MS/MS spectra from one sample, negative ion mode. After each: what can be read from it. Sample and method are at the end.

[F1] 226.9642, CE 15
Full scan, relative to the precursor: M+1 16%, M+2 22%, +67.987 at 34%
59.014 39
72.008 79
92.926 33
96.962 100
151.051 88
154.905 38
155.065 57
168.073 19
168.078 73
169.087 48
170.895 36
Formula: undetermined. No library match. RT = 0.7 min

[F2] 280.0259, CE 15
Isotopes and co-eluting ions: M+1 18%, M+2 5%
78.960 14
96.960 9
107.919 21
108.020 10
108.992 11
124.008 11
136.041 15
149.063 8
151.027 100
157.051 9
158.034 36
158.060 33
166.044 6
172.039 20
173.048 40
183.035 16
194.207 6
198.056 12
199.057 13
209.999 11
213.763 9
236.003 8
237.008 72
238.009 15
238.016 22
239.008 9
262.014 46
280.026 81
Ion formula probably C10H11NNaO5S-. Another ion of the same compound would help confirm this. RT = 1.5 min.
Fragment ions: 96.960 = HO4S-; 124.008 = C2H6NO3S-; 136.041 = C7H6NO2-; 157.051 = C7H9O4-; 238.016 = C8H9NNaO4S-; 262.014 = C10H9NNaO4S-; 280.026 = precursor

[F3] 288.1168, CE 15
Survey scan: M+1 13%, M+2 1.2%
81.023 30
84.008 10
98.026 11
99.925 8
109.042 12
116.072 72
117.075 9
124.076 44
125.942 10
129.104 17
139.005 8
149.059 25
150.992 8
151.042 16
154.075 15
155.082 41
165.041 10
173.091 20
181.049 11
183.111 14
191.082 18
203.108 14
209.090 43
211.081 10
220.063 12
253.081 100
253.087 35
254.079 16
Precursor loses H2O + NH3 to 253.081. Formula: undetermined. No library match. RT = 1.8 min

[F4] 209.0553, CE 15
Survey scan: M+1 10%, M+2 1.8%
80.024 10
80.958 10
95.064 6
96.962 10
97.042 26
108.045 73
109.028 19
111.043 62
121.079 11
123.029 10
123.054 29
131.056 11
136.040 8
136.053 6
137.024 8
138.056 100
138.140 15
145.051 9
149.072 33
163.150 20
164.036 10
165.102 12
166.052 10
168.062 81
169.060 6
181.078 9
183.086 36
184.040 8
Precursor loses C3H2O3 to 123.054. Formula: undetermined. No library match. RT = 1.8 min

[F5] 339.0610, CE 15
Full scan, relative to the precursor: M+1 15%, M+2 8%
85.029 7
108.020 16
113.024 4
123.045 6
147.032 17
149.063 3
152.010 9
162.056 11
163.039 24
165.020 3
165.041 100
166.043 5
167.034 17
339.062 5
Ranked ion formulas (unconfirmed): C15H13F2N2O3S- (score 0.09, explains 98%). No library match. RT = 2.0 min

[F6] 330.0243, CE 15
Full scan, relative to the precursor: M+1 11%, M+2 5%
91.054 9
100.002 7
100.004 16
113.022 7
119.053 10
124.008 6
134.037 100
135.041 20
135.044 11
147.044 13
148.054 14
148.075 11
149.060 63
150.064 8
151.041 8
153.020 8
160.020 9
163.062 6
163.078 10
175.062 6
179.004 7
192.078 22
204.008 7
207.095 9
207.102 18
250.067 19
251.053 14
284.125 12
Precursor loses SO3 to 250.067. Formula: undetermined. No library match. RT = 2.1 min

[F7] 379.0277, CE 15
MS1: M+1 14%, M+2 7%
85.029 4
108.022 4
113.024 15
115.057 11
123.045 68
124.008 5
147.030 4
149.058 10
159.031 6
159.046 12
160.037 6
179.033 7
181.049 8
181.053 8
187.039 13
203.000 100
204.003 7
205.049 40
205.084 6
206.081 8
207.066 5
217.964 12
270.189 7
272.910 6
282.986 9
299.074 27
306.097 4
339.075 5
Precursor loses SO3 to 299.074. Ranked ion formulas (unconfirmed): C10H12N4O10P- (score 0.47, explains 84%). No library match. RT = 2.2 min

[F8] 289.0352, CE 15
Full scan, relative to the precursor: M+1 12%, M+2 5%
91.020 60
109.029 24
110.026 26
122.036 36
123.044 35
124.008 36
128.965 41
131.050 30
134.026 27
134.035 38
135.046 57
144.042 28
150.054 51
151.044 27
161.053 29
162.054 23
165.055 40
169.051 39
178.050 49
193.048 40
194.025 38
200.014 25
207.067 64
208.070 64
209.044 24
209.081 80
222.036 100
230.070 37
Formula: undetermined. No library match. RT = 2.5 min

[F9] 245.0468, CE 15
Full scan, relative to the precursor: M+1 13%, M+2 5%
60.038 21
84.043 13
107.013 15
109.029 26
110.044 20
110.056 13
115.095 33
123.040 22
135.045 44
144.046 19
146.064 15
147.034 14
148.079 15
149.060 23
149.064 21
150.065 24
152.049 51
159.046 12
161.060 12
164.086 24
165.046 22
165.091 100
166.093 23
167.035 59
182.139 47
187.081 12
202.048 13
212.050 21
The ion is C10H13O5S-. A better scan would help confirm this. RT = 2.7 min

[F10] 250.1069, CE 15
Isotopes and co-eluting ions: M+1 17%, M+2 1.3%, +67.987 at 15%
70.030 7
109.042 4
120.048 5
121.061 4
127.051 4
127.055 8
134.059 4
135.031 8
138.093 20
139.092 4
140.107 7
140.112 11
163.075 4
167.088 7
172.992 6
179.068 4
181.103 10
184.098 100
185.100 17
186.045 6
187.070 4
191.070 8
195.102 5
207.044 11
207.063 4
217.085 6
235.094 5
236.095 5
Ranked ion formulas (unconfirmed): C13H16NO4- (score 0.60, explains 51%). Top candidate: [M-H]- of C13H17NO4. Assuming C13H16NO4-: assigned ions: 236.095 C12H14NO4-, 195.102 C11H15O3-, 191.070 C11H11O3-, 184.098 C9H14NO3-, 138.093 C8H12NO-, 127.055 C10H7-, 70.030 C3H4NO-. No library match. RT = 3.1 min

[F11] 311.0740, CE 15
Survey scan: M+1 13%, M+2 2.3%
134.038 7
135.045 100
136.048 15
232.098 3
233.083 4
Likely formula C14H16O8 ([M-H]-, ion C14H15O8-). Class: Organooxygen compounds. A better scan would help confirm this. RT = 3.2 min.
Fragment ions: 135.045 = C8H7O2-
Chance of each structure for C14H16O8 [M-H]-: C=Cc1ccc(OC2OC(C(=O)O)C(O)C(O)C2O)c(O)c1: 19%; C=Cc1ccc(O)c(OC2OC(C(=O)O)C(O)C(O)C2O)c1 (in silico): 3%; other: 78%

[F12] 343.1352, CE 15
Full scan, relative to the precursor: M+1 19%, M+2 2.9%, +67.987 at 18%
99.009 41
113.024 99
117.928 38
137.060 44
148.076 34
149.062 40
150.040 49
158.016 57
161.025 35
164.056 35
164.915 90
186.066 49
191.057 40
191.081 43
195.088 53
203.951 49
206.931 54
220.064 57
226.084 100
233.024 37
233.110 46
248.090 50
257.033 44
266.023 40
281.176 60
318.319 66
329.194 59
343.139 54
Formula: undetermined. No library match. RT = 3.4 min

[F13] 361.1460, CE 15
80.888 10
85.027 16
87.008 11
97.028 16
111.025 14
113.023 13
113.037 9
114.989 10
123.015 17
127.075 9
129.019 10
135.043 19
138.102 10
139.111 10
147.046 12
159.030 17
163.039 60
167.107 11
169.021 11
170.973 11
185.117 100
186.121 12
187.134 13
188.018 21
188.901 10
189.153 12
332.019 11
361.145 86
Formula: undetermined. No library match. The spectrum may be mixed. RT = 3.4 min

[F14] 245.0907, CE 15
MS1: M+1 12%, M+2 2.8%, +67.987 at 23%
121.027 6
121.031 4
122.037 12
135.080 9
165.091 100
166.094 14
The ion is C13H13N2O3-. RT = 3.5 min

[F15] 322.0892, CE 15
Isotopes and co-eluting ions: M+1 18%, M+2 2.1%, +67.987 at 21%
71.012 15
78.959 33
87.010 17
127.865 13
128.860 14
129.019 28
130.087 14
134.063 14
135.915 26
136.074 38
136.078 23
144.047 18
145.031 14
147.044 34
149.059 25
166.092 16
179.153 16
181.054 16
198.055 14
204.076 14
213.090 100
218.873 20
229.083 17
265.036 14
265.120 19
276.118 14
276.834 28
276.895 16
Ranked ion formulas (unconfirmed): C10H16N3O9- (score 0.11, explains 58%). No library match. RT = 3.6 min

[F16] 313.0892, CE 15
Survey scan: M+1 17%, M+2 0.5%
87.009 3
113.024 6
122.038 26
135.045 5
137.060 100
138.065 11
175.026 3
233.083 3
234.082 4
Formula: undetermined. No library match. RT = 3.7 min

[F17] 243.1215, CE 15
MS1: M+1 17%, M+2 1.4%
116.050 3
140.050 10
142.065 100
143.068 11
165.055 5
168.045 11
The ion is C12H19O5-. A better scan would help confirm this. Some main peaks are unassigned, so the spectrum may be mixed. RT = 3.8 min

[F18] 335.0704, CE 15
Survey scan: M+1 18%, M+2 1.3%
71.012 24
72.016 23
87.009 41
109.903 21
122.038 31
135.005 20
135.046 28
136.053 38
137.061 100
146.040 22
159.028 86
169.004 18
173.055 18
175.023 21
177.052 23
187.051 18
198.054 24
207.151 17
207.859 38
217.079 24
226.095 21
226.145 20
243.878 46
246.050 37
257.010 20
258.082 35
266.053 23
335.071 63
Formula: undetermined. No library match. RT = 3.8 min

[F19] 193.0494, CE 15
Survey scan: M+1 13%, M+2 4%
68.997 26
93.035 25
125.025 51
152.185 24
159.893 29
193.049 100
The ion is C10H9O4-. A better scan would help confirm this. RT = 3.8 min.
Fragment ions: 68.997 = C3HO2-; 93.035 = C6H5O-; 125.025 = C6H5O3-; 193.049 = precursor
Chance of each structure for C10H10O4 [M-H]-: Scytalone, O=C1CC(O)Cc2cc(O)cc(O)c21: 22%; other: 78%

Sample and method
MS platform: Waters SYNAPT G2-S
